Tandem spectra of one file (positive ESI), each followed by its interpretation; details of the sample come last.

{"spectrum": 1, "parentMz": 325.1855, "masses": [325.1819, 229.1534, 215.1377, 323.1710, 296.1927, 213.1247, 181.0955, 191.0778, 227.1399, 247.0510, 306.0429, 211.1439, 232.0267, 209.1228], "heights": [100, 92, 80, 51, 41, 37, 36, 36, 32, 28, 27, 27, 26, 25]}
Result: Formula candidates: C15H25N4O4+ (score 0.10, explains 68%). Eluted at 2.2 min.

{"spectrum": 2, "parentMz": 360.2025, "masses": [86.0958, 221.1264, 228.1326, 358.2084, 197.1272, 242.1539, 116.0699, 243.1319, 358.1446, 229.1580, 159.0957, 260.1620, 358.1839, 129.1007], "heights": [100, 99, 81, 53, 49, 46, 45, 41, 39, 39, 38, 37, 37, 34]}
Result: Fragments with one fitting formula: 116.0699 C5H10NO2+, 86.0958 C5H12N+. Eluted at 2.2 min.

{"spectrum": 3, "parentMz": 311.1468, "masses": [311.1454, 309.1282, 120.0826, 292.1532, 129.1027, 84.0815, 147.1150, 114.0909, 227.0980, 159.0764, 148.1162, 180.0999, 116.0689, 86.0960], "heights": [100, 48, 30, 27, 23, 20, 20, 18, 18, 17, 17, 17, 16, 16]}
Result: Fragments with one fitting formula: 116.0689 C5H10NO2+, 86.0960 C5H12N+, 84.0815 C5H10N+. Eluted at 2.2 min.

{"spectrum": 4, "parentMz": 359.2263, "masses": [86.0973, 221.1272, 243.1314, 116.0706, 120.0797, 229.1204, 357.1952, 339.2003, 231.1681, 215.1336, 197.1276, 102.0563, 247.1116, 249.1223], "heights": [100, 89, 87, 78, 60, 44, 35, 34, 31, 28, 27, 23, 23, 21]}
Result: Ion C16H31N4O5+, likely [M+H]+ of C16H30N4O5; structure open. This scan alone may not settle the call. (p = 0.92). Eluted at 2.2 min.
Peak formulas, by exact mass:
249.1223: C13H17N2O3+
243.1314: C11H19N2O4+
231.1681: C11H23N2O3+
197.1276: C10H17N2O2+
120.0797: C8H10N+
116.0706: C5H10NO2+
102.0563: C4H8NO2+
86.0973: C5H12N+

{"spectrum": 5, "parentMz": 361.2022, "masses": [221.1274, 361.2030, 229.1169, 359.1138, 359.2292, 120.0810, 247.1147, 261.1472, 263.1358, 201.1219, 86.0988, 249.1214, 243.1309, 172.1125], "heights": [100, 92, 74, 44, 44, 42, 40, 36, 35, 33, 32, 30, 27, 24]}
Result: Fragments with one fitting formula: 120.0810 C8H10N+. Eluted at 2.2 min.

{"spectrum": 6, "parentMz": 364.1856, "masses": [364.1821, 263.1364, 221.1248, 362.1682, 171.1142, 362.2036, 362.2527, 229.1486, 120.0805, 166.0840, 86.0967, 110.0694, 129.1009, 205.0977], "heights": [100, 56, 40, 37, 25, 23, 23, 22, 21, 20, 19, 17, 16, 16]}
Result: Best ion formula, uncertain: C16H27N3NaO5+. This ion alone may not settle the call. (p = 0.88). Eluted at 2.2 min.
Peak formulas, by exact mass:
364.1821: precursor
221.1248: C10H18N2NaO2+
166.0840: C7H13NNaO2+
129.1009: C6H13N2O+
120.0805: C8H10N+
86.0967: C5H12N+

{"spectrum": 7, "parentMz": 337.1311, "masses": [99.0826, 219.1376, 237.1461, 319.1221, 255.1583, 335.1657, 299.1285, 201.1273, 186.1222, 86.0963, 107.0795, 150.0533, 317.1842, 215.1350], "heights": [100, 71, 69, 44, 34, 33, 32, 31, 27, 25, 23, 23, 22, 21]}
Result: Mass differences fit H2O to 319.1221. Fragments with one fitting formula: 107.0795 C3H11N2O2+, 86.0963 C5H12N+. Eluted at 2.2 min.

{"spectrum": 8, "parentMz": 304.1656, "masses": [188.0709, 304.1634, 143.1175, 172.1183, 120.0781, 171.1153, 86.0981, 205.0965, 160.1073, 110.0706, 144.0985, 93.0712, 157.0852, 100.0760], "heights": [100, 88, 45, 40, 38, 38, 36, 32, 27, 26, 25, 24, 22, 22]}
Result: Tentatively Val-trp, CC(C)C(N)C(=O)NC(Cc1c[nH]c2ccccc12)C(=O)O or a related isomer (C16H21N3O3, [M+H]+). This scan alone may not settle the call. (p = 0.68). Eluted at 2.2 min.
Peak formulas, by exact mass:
304.1634: precursor
205.0965: C11H13N2O2+ loss of C5H9NO
188.0709: C11H10NO2+
171.1153: C13H15+
160.1073: C6H14N3O2+
157.0852: C8H13O3+
143.1175: C7H15N2O+
110.0706: C5H8N3+
100.0760: C5H10NO+
93.0712: C7H9+
Structure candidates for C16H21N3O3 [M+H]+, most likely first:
Val-trp, CC(C)C(N)C(=O)NC(Cc1c[nH]c2ccccc12)C(=O)O (23%)
2-(2-aminopentanoylamino)-3-(1H-indol-3-yl)propanoic acid, CCCC(N)C(=O)NC(Cc1c[nH]c2ccccc12)C(=O)O (16%)
tryptophylvaline, CC(C)C(NC(=O)C(N)Cc1c[nH]c2ccccc12)C(=O)O (3%)
none of these (58%)

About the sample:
Sample origin: Mus musculus
Instrument: maXis
Preparation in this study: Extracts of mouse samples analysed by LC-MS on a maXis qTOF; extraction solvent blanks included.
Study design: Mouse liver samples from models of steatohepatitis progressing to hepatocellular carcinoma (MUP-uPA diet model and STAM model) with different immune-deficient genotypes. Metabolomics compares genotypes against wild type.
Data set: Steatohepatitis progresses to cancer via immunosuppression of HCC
